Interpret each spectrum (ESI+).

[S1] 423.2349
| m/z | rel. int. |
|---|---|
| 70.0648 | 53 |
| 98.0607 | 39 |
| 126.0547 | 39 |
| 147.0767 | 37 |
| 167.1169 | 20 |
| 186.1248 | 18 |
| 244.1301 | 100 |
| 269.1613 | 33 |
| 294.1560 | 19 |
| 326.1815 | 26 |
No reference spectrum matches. No formula scored well. By mass alone: 98.0607 C5H8NO+, 70.0648 C4H8N+. Retention 109 s.

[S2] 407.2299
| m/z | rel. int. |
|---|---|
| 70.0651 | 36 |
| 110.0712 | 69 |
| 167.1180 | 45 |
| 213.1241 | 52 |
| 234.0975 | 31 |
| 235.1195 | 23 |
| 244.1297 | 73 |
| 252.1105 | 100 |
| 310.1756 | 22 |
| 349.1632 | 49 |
Tentative composition C20H31N4O5+. (p = 0.59). Retention 111 s.
Ranked candidates for C20H30N4O5 [M+H]+: O=C(O)C1CCCN1C(=O)C1CCCN1C(=O)C1CCCN1C(=O)C1CCCN1 (in silico): 0.12; other: 0.88
Fragment ions: m/z 70.0651 C4H8N+; m/z 110.0712 C5H8N3+; m/z 167.1180 C9H15N2O+; m/z 213.1241 C10H17N2O3+; m/z 235.1195 C11H15N4O2+; m/z 244.1297 C10H18N3O4+; m/z 252.1105 C12H16N2O4+•; m/z 310.1756 C15H24N3O4+; m/z 349.1632 C17H23N3O5+•

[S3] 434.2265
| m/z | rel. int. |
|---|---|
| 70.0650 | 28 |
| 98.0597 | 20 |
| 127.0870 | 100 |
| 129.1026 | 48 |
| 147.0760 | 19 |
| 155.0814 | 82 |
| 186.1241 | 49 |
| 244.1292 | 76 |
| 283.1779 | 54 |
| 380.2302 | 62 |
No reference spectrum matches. No formula scored well. By mass alone: 147.0760 C5H11N2O3+, 127.0870 C6H11N2O+, 70.0650 C4H8N+. Retention 115 s.

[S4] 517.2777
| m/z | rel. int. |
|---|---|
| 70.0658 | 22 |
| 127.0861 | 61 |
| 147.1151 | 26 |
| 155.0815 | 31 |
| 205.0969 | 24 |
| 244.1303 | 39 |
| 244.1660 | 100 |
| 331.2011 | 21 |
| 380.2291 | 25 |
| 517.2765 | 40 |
Tentative composition C25H37N6O6+. (p = 0.68). Retention 117 s.
Ranked candidates for C25H36N6O6 [M+H]+: NCCCCC(NC(=O)C1CCCN1C(=O)C(CO)NC(=O)C(N)Cc1c[nH]c2ccccc12)C(=O)O (in silico): 0.09; NCCCCC(NC(=O)C1CCCN1C(=O)C(Cc1c[nH]c2ccccc12)NC(=O)C(N)CO)C(=O)O (in silico): 0.03; other: 0.88
Fragment ions: m/z 70.0658 C4H8N+; m/z 127.0861 C6H11N2O+; m/z 205.0969 C11H13N2O2+; m/z 244.1660 C11H22N3O3+; m/z 331.2011 C19H27N2O3+; m/z 380.2291 C18H30N5O4+; m/z 517.2765 precursor

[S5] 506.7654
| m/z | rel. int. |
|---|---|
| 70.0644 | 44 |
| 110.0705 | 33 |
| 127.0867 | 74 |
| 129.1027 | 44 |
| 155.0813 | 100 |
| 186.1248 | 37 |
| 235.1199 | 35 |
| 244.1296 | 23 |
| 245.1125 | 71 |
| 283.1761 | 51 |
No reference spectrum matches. No formula scored well. By mass alone: 129.1027 C6H13N2O+, 70.0644 C4H8N+. Retention 118 s.

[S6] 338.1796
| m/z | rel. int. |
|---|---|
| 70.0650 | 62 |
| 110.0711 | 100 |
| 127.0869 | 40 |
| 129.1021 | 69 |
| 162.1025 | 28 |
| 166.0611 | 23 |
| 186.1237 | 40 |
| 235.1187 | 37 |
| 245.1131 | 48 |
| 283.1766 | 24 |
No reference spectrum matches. No formula scored well. By mass alone: 70.0650 C4H8N+. Retention 119 s.

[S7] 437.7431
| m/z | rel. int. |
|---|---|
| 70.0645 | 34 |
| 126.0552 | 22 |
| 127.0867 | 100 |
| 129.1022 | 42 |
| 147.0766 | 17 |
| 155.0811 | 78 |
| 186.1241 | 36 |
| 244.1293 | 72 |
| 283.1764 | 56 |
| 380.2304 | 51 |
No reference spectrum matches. No formula scored well. By mass alone: 70.0645 C4H8N+. Retention 121 s.

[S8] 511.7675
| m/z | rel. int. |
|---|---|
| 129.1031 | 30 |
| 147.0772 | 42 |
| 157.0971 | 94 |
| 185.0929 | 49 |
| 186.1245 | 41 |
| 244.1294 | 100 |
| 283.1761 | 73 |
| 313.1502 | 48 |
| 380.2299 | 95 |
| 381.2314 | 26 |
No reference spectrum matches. No formula scored well. By mass alone: 129.1031 C6H13N2O+. Retention 123 s.

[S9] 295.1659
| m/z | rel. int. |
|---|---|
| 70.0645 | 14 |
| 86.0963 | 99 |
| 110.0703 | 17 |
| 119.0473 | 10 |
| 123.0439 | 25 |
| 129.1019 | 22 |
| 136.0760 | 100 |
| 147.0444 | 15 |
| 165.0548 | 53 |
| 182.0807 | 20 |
Tentatively H-Leu-Tyr-OH, CC(C)CC(N)C(=O)NC(Cc1ccc(O)cc1)C(=O)O or a related isomer (C15H22N2O4, [M+H]+). (p = 0.56). Retention 126 s.
Ranked candidates for C15H22N2O4 [M+H]+: H-Leu-Tyr-OH, CC(C)CC(N)C(=O)NC(Cc1ccc(O)cc1)C(=O)O: 0.56; Ile-Tyr, CCC(C)C(N)C(=O)NC(Cc1ccc(O)cc1)C(=O)O: 0.09; other: 0.35
Fragment ions: m/z 70.0645 C4H8N+; m/z 86.0963 C5H12N+; m/z 123.0439 C7H7O2+; m/z 129.1019 C6H13N2O+; m/z 136.0760 C8H10NO+; m/z 147.0444 C9H7O2+; m/z 165.0548 C9H9O3+; m/z 182.0807 C9H12NO3+

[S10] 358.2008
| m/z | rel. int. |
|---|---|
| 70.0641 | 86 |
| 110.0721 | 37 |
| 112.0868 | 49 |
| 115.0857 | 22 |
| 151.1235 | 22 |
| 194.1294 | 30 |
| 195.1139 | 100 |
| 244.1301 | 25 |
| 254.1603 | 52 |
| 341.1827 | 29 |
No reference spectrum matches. No formula scored well. By mass alone: 151.1235 C9H15N2+, 115.0857 C5H11N2O+, 70.0641 C4H8N+. Retention 126 s.

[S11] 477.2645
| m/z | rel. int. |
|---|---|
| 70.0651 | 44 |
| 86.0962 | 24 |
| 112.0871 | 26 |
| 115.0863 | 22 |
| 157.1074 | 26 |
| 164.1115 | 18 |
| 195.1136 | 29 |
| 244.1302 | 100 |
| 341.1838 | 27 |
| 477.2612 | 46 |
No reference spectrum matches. No formula scored well. By mass alone: 115.0863 C5H11N2O+, 86.0962 C5H12N+, 70.0651 C4H8N+. Retention 127 s.

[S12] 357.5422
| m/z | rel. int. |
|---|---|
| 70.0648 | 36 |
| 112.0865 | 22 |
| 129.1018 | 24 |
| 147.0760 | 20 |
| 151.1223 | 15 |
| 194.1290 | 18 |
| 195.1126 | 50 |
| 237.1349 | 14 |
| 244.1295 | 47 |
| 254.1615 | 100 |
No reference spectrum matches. No formula scored well. By mass alone: 147.0760 C5H11N2O3+, 70.0648 C4H8N+. Retention 129 s.

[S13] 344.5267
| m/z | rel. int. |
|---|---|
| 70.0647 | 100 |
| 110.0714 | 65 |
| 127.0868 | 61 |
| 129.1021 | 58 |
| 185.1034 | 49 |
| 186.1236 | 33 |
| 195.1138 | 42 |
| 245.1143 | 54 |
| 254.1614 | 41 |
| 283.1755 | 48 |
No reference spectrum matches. No formula scored well. By mass alone: 70.0647 C4H8N+. Retention 129 s.

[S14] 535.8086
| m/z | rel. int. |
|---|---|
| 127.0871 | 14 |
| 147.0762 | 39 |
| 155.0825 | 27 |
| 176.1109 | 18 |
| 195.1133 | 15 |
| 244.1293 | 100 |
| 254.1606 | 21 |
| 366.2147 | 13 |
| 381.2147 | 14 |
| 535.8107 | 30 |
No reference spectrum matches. No formula scored well. By mass alone: 147.0762 C5H11N2O3+, 127.0871 C6H11N2O+. Retention 131 s.

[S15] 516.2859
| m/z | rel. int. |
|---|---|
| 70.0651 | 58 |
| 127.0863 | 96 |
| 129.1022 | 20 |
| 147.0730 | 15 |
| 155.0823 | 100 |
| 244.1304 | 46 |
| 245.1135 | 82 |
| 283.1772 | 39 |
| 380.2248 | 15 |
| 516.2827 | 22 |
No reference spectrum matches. No formula scored well. By mass alone: 70.0651 C4H8N+. Retention 133 s.

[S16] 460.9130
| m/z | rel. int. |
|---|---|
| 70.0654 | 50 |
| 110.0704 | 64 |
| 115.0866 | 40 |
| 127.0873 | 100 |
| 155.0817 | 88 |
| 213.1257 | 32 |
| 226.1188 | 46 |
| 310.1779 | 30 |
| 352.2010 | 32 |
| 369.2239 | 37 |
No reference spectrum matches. No formula scored well. By mass alone: 127.0873 C6H11N2O+, 115.0866 C5H11N2O+, 70.0654 C4H8N+. Retention 134 s.

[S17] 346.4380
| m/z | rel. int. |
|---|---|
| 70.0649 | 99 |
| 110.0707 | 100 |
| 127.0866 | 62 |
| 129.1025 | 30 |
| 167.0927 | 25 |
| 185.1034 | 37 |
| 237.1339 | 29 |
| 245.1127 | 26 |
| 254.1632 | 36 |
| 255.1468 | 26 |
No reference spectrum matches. No formula scored well. By mass alone: 110.0707 C5H8N3+, 70.0649 C4H8N+. Retention 135 s.

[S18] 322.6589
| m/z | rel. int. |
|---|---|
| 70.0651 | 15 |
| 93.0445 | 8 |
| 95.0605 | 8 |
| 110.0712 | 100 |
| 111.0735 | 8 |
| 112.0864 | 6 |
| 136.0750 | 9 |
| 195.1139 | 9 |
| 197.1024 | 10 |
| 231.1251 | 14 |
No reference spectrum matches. No formula scored well. By mass alone: 112.0864 C5H10N3+, 95.0605 C5H7N2+, 93.0445 C5H5N2+, 70.0651 C4H8N+. Retention 135 s.

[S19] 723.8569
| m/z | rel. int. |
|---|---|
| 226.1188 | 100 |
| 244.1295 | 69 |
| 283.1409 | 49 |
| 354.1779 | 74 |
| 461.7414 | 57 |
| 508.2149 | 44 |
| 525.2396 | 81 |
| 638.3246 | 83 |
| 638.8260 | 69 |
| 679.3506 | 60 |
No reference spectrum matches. No formula scored well. Retention 136 s.

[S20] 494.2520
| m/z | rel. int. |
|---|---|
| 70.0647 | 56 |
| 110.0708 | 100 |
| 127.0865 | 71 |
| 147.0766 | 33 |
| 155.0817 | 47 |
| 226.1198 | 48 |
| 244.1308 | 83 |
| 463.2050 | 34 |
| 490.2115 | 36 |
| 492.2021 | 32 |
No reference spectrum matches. No formula scored well. By mass alone: 110.0708 C5H8N3+, 70.0647 C4H8N+. Retention 138 s.

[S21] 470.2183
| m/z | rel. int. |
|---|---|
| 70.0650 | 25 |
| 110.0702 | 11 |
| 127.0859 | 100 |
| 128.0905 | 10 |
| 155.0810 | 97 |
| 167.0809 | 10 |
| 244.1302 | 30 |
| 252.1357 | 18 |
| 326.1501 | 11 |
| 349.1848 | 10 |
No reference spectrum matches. No formula scored well. By mass alone: 70.0650 C4H8N+. Retention 140 s.

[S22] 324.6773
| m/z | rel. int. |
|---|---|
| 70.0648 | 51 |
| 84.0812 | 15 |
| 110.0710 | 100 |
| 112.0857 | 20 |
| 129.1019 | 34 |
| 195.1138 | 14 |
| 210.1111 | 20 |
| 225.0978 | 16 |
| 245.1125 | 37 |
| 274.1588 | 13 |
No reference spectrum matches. No formula scored well. By mass alone: 84.0812 C5H10N+, 70.0648 C4H8N+. Retention 141 s.

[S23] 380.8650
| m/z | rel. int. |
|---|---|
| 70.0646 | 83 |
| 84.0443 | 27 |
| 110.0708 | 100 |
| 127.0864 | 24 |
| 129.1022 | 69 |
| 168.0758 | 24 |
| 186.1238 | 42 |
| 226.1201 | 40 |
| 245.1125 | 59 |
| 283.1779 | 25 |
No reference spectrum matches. No formula scored well. By mass alone: 110.0708 C5H8N3+, 84.0443 C4H6NO+, 70.0646 C4H8N+. Retention 141 s.

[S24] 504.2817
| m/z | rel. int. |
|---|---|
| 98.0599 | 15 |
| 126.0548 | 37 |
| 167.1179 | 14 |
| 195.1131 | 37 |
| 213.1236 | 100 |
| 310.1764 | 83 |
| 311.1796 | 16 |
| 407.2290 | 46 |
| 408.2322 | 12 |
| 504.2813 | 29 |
[M+H]+ of C25H37N5O6; probably O=C(O)C1CCCN1C(=O)C1CCCN1C(=O)C1CCCN1C(=O)C1CCCN1C(=O)C1CCCN1 or a near isomer. (p = 0.77). Retention 143 s.
Ranked candidates for C25H37N5O6 [M+H]+: O=C(O)C1CCCN1C(=O)C1CCCN1C(=O)C1CCCN1C(=O)C1CCCN1C(=O)C1CCCN1: 0.77; other: 0.23
Fragment ions: m/z 98.0599 C5H8NO+; m/z 126.0548 C6H8NO2+; m/z 167.1179 C9H15N2O+; m/z 213.1236 C10H17N2O3+; m/z 310.1764 C15H24N3O4+; m/z 407.2290 C20H31N4O5+; m/z 504.2813 precursor

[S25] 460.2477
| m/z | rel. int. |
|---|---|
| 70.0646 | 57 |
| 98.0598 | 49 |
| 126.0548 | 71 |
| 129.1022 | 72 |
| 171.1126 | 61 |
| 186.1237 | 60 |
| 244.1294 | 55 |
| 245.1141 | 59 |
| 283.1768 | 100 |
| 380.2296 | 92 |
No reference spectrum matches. Ranked ion formulas (unconfirmed): C21H38N3O6S+ (score 0.10, explains 96%). By mass alone: 70.0646 C4H8N+. Retention 144 s.

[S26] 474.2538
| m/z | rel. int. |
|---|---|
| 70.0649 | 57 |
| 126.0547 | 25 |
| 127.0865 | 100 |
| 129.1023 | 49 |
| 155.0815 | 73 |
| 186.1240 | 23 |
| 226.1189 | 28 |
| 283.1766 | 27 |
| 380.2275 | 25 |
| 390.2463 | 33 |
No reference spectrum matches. No formula scored well. By mass alone: 70.0649 C4H8N+. Retention 147 s.

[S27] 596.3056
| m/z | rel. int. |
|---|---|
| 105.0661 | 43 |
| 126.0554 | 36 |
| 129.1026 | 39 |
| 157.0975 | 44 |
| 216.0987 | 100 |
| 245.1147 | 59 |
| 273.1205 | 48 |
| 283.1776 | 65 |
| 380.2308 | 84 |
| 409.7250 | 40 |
Tentative composition C26H42N7O9+. This spectrum alone may not be enough to confirm it. (p = 0.69). Retention 152 s.
Fragment ions: m/z 105.0661 C3H9N2O2+; m/z 126.0554 C6H8NO2+; m/z 129.1026 C6H13N2O+; m/z 157.0975 C7H13N2O2+

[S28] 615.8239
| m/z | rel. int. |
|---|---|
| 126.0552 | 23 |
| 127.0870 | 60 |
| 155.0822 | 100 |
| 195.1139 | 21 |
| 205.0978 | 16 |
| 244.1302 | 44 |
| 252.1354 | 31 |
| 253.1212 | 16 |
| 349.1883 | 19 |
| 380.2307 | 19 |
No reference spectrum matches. No formula scored well. By mass alone: 127.0870 C6H11N2O+. Retention 152 s.

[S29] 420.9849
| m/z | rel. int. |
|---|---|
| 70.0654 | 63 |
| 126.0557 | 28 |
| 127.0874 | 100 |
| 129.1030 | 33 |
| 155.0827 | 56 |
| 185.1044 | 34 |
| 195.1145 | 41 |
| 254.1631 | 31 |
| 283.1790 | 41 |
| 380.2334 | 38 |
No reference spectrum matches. No formula scored well. By mass alone: 129.1030 C6H13N2O+, 127.0874 C6H11N2O+, 126.0557 C6H8NO2+, 70.0654 C4H8N+. Retention 153 s.

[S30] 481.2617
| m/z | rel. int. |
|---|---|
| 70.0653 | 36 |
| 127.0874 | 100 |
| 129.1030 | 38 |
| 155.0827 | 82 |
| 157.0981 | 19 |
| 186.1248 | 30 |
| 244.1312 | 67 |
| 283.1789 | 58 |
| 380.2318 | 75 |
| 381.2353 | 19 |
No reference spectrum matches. No formula scored well. By mass alone: 129.1030 C6H13N2O+, 127.0874 C6H11N2O+, 70.0653 C4H8N+. Retention 154 s.

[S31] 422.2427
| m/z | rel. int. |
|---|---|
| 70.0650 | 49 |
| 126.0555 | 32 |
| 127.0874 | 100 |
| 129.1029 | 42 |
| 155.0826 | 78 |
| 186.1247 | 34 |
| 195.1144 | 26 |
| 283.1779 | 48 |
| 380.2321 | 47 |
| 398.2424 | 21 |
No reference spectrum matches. No formula scored well. Neutral losses: C2H2O to 380.2321. By mass alone: 129.1029 C6H13N2O+, 127.0874 C6H11N2O+, 126.0555 C6H8NO2+, 70.0650 C4H8N+. Retention 155 s.

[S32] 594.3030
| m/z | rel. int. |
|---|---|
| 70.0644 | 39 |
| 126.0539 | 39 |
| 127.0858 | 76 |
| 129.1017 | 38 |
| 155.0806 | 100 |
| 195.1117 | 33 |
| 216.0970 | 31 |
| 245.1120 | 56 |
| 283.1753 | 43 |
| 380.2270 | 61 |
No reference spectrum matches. No formula scored well. By mass alone: 70.0644 C4H8N+. Retention 158 s.

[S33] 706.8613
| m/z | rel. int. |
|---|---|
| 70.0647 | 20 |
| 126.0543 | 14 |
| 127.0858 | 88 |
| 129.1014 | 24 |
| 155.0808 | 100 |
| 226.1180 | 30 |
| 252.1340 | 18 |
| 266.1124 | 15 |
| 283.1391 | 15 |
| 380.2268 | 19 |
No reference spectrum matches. No formula scored well. By mass alone: 70.0647 C4H8N+. Retention 158 s.

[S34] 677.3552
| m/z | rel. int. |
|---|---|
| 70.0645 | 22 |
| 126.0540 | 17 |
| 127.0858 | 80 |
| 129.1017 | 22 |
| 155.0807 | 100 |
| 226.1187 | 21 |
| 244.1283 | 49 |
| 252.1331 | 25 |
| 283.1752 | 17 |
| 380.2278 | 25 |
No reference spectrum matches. No formula scored well. By mass alone: 70.0645 C4H8N+. Retention 159 s.

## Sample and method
Sample origin: Homo sapiens
Acquired on: maXis
Extract: methanol
Material: saliva
Time: time point 5
Title: SEED - Saliva Metabolomics
Keywords: SEED, Saliva
Repository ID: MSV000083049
